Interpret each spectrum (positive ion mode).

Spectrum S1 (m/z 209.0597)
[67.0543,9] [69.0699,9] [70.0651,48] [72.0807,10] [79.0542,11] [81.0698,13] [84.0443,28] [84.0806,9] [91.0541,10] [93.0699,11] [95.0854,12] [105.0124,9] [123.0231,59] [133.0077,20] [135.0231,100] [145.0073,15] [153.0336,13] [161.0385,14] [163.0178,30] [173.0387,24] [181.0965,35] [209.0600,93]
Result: Neutral losses: 2 H2O to 173.0387, C2H6O to 163.0178. Low-mass fragments fit 84.0806 C5H10N+, 84.0443 C4H6NO+, 72.0807 C4H10N+, 70.0651 C4H8N+, 69.0699 C5H9+, 67.0543 C5H7+. Retention 0.9 min.

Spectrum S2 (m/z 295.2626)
[55.0545,60][C4H7+] [57.0701,27][C4H9+] [67.0543,60][C5H7+] [69.0699,100][C5H9+] [79.0542,24][C6H7+] [81.0698,91][C6H9+] [83.0854,64][C6H11+] [91.0541,25][C7H7+] [93.0698,36][C7H9+] [95.0854,86][C7H11+] [97.1011,56][C7H13+ (C12H22O2 lost)] [105.0697,25][C8H9+ (C11H26O2 lost)] [107.0854,27][C8H11+ (C11H24O2 lost)] [109.1010,49][C8H13+ (C11H22O2 lost)] [119.0854,26][C9H11+ (C10H24O2 lost)] [121.1010,31][C9H13+ (C10H22O2 lost)] [133.1010,34][C10H13+ (C9H22O2 lost)] [135.1166,22][C10H15+ (C9H20O2 lost)] [147.1165,25][C11H15+ (C8H20O2 lost)] [149.1322,25][C11H17+ (C8H18O2 lost)] [245.2261,85][C18H29+ (CH6O2 lost)] [263.2366,86][C18H31O+ (CH4O lost)]
Result: A weak lead: FA 18:1;O methyl ester, C19H36O3, [M+H-H2O]+. Retention 0.9 min.

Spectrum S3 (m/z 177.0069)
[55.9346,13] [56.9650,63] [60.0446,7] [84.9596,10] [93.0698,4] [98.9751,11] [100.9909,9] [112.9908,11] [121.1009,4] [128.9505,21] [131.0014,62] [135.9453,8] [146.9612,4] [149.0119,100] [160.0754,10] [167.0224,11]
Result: Reads as inorganic or metal-containing ion. Retention 0.9 min.

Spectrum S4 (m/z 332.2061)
[57.0701,34][C4H9+] [69.0700,13][C5H9+] [70.0651,15][C4H8N+] [71.0856,14][C5H11+] [72.0807,25][C4H10N+] [81.0697,17][C6H9+] [84.0442,24][C4H6NO+] [84.0806,10][C5H10N+] [86.0963,100][C5H12N+] [87.0997,11] [90.0548,20][C3H8NO2+] [95.0853,13][C7H11+] [102.0550,11][C4H8NO2+] [113.0599,11][C6H9O2+] [120.0807,9][C8H10N+] [162.0758,12][C6H12NO4+ (C10H18O2 lost)] [197.1286,15] [201.0870,11] [215.1390,22] [240.2401,13] [243.1331,18] [314.2762,35]
Result: Best ion formula, uncertain: C16H30NO6+. Retention 0.9 min.

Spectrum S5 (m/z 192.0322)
[55.9346,4] [58.9952,25][C2H3S+ (C4H7NO4 lost)] [72.9371,4] [86.9898,12][C3H3OS+ (C3H7NO3 lost)] [88.0392,31][C3H6NO2+ (C3H4O2S lost)] [90.9476,8] [100.0214,43][C4H6NS+ (C2H4O4 lost)] [105.0003,13][C3H5O2S+ (C3H5NO2 lost)] [123.9642,8] [132.9582,7][C3HO4S+ (C3H9N lost)] [133.9660,12] [146.0268,100][C5H8NO2S+ (CH2O2 lost)] [146.0595,17] [146.0962,7] [150.0911,6] [151.9763,8] [160.9529,4] [164.1067,4] [192.0321,11][C6H10NO4S+ precursor]
Result: Ion C6H10NO4S+, likely [M+H]+ of C6H9NO4S; structure open. Retention 0.8 min.
Candidates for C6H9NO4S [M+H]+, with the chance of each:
- 29% 2-methyl-1,3-thiazolidine-2,4-dicarboxylic acid, CC1(C(=O)O)NC(C(=O)O)CS1
- 16% 2-(carboxymethyl)-1,3-thiazolidine-4-carboxylic acid, O=C(O)CC1NC(C(=O)O)CS1
- 9% thiomorpholine-3,5-dicarboxylic acid, O=C(O)C1CSCC(C(=O)O)N1
- 46% other

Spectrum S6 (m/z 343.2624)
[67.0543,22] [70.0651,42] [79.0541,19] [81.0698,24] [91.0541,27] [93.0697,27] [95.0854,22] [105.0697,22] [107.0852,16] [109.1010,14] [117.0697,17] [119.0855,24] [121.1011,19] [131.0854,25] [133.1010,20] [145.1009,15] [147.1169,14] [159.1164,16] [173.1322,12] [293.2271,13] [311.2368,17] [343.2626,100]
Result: Neutral losses: CH4O to 311.2368. Low-mass fragments fit 173.1322 C13H17+, 159.1164 C12H15+, 147.1169 C11H15+, 145.1009 C11H13+, 133.1010 C10H13+, 131.0854 C10H11+, 121.1011 C9H13+, 119.0855 C9H11+, 117.0697 C9H9+, 109.1010 C8H13+, 107.0852 C8H11+, 105.0697 C8H9+, 95.0854 C7H11+, 93.0697 C7H9+, 91.0541 C7H7+, 81.0698 C6H9+, 79.0541 C6H7+, 70.0651 C4H8N+, 67.0543 C5H7+. Retention 0.8 min.

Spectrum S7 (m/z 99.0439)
[53.0389,24][C4H5+ (CH2O2 lost)] [56.9650,4] [57.0338,10][C3H5O+ (C2H2O lost)] [69.0335,16][C4H5O+ (CH2O lost)] [71.0491,58][C4H7O+ (CO lost)] [72.9370,4] [77.9988,3] [81.0335,14][C5H5O+ (H2O lost)] [81.0698,4] [87.0040,14] [88.0041,8] [90.9476,3] [97.0092,4] [99.0440,100][C5H7O2+ precursor]
Result: Best ion formula, uncertain: C5H7O2+. Retention 0.8 min.
Candidates, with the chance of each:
- 6% 4-methylfuran-3-one, CC1=COCC1=O as [M+H]+
- 4% Levulinic acid, CC(=O)CCC(=O)O as [M+H-H2O]+
- 90% other

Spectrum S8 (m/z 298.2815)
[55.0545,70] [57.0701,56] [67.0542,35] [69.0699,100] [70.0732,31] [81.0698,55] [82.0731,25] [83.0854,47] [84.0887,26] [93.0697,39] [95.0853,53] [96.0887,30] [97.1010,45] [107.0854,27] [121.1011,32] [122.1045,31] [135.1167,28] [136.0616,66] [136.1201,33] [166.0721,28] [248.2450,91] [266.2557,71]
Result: Neutral losses: CH4O to 266.2557. Low-mass fragments fit 97.1010 C7H13+, 95.0853 C7H11+, 93.0697 C7H9+, 83.0854 C6H11+, 81.0698 C6H9+, 69.0699 C5H9+, 67.0542 C5H7+, 57.0701 C4H9+, 55.0545 C4H7+. Retention 0.8 min.

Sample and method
Organism: Mus musculus
Mass spectrometer: Q Exactive
Method: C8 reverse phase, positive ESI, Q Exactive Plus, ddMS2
Stomach position: left
Material: stomach tissue
Health: uninfected
Time: 12 days
Dataset: Mice GIMap Stomach Positive
Accession: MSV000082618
